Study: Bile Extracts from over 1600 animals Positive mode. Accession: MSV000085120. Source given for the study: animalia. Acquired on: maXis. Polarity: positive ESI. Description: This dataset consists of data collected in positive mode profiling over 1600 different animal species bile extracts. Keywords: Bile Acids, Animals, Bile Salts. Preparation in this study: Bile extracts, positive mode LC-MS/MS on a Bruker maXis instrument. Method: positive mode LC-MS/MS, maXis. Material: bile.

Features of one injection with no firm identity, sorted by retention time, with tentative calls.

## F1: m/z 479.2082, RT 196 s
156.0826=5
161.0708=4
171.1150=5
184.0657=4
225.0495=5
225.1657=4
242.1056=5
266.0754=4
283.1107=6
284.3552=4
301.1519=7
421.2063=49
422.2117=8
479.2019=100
Formula: undetermined. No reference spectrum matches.

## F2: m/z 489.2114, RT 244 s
157.1008=3
159.0816=6 [C11H11O+]
171.1195=5
185.0956=100 [C13H13O+]
186.1011=10
187.0751=11 [C12H11O2+]
197.0967=9 [C14H13O+]
211.1110=5 [C15H15O+]
213.0944=3
267.1758=13 [C19H23O+]
313.1812=29 [C20H25O3+ (C6H8O6 lost)]
314.1891=4
315.1532=10
487.2180=3
Tentative composition C26H33O9+.

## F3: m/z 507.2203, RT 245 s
159.0834=11
185.0982=30
186.0967=10
187.0814=9
203.1054=100 [C13H15O2+]
204.1097=26
267.1759=14 [C19H23O+]
269.1855=13
285.1432=12
313.1786=48 [C20H25O3+ (C6H10O7 lost)]
314.1729=11
315.1919=12 [C20H27O3+ (C6H8O7 lost)]
331.1875=32 [C20H27O4+ (C6H8O6 lost)]
332.1979=9
Tentative composition C26H35O10+.
Structure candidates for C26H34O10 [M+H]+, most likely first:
  COc1ccc2c(c1)CC(CO)C(COC1OC(CO)C(O)C(O)C1O)C2c1ccc(O)c(OC)c1 0.18
  none of these 0.82

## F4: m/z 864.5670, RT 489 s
146.9811=100 [C2H5NaO4P+]
184.0738=22
591.5249=23
613.4739=19
613.5145=35
625.5133=26
737.5092=59
738.5035=28
739.5193=13
749.5102=14
796.5662=96
797.5839=49
808.5483=21
808.5876=34
Tentative composition C46H84NNaO10P+. Another ion of the same compound would help confirm this.

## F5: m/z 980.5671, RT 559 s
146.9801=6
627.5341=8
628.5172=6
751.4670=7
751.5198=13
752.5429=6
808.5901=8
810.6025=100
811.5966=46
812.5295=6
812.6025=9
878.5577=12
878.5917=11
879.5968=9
Tentatively 001, RAD, COC1CC2CCC(C)C(O)(O2)C(=O)C(=O)N2CCCCC2C(=O)OC(C(C)CC2CCC(OCCO)C(OC)C2)CC(=O)C(C)C=C(C)C(O)C(OC)C(=O)C(C)CC(C)C=CC=CC=C1C (C53H83NO14, [M+Na]+).
Structure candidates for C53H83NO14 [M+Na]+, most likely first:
  001, RAD, COC1CC2CCC(C)C(O)(O2)C(=O)C(=O)N2CCCCC2C(=O)OC(C(C)CC2CCC(OCCO)C(OC)C2)CC(=O)C(C)C=C(C)C(O)C(OC)C(=O)C(C)CC(C)C=CC=CC=C1C 0.58
  none of these 0.42

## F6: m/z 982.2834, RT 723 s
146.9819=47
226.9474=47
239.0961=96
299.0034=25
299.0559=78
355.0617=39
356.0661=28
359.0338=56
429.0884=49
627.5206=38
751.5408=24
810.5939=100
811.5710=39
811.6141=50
Likely siloxane background ion. A better scan would help confirm this.
